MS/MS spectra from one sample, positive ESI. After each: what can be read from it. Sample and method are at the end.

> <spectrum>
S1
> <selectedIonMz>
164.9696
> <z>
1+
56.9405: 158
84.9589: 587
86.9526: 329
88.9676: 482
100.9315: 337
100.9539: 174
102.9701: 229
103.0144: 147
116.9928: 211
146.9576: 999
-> Likely inorganic or metal-containing ion. Estimated probability 0.80. RT 1251 s.

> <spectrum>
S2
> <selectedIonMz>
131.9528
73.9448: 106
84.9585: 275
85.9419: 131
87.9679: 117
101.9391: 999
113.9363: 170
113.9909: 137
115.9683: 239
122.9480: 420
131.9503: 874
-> Likely inorganic or metal-containing ion. This scan alone may not settle the call. Estimated probability 0.77. RT 1252 s.

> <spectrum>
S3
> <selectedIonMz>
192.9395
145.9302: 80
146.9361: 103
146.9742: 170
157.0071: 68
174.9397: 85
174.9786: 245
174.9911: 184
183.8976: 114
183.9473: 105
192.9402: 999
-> Likely inorganic or metal-containing ion. This scan alone may not settle the call. Estimated probability 0.75. RT 1257 s.

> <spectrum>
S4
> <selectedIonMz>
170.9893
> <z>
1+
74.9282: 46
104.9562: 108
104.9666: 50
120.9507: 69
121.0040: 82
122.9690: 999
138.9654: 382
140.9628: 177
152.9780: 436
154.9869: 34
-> Likely inorganic or metal-containing ion. Estimated probability 0.80. RT 1258 s.

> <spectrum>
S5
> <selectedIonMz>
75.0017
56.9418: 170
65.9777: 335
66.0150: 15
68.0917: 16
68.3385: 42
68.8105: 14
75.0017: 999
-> Likely inorganic or metal-containing ion. Estimated probability 0.80. RT 1260 s.

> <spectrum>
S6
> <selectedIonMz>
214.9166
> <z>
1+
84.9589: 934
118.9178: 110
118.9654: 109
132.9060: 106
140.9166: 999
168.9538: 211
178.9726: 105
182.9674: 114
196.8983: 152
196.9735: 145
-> Likely inorganic or metal-containing ion. Estimated probability 0.80. RT 1262 s.

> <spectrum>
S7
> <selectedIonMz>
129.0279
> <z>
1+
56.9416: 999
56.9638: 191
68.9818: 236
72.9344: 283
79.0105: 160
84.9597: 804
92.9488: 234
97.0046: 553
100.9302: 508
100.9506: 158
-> Likely inorganic or metal-containing ion. This scan alone may not settle the call. Estimated probability 0.72. RT 1278 s.

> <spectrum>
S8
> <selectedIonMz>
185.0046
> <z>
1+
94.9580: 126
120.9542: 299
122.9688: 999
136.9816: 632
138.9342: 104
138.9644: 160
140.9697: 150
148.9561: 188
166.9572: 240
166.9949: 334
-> Likely inorganic or metal-containing ion. Estimated probability 0.80. RT 1279 s.

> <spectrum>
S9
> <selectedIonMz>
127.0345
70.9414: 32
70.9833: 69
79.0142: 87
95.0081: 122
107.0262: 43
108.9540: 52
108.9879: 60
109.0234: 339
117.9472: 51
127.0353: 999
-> Likely magnesium adduct ion: MgC3H7N2O2+. This scan alone may not settle the call. Estimated probability 0.62. RT 1280 s.

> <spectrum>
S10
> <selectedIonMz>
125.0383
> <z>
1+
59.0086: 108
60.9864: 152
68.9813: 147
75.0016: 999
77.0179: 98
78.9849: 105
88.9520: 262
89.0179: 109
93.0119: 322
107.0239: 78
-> Likely aluminium adduct ion: AlC2H10O4+. Estimated probability 0.68. RT 1281 s.

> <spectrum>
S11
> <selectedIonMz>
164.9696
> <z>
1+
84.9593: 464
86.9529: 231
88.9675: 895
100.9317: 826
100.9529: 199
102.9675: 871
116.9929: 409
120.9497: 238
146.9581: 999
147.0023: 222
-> Likely inorganic or metal-containing ion. Estimated probability 0.80. RT 1281 s.

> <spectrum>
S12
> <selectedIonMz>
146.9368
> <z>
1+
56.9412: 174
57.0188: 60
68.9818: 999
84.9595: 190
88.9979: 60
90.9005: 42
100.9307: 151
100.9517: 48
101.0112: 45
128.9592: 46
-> Likely inorganic or metal-containing ion. Estimated probability 0.80. RT 1282 s.

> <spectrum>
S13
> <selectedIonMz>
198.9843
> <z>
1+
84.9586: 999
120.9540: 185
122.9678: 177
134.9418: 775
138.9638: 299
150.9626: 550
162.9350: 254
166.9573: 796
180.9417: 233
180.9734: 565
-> Likely inorganic or metal-containing ion. Estimated probability 0.80. RT 1284 s.

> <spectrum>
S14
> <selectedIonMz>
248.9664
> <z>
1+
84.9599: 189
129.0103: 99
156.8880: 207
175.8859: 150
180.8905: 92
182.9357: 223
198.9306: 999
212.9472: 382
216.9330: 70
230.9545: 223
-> Likely inorganic or metal-containing ion. Estimated probability 0.80. RT 1285 s.

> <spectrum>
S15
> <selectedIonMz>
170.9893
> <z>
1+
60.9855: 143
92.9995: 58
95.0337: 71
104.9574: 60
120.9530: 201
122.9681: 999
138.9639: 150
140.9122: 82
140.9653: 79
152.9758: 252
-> Likely inorganic or metal-containing ion. Estimated probability 0.80. RT 1289 s.

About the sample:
MS platform: 6545 Q-TOF LC/MS
Run details: run type: blank
Title: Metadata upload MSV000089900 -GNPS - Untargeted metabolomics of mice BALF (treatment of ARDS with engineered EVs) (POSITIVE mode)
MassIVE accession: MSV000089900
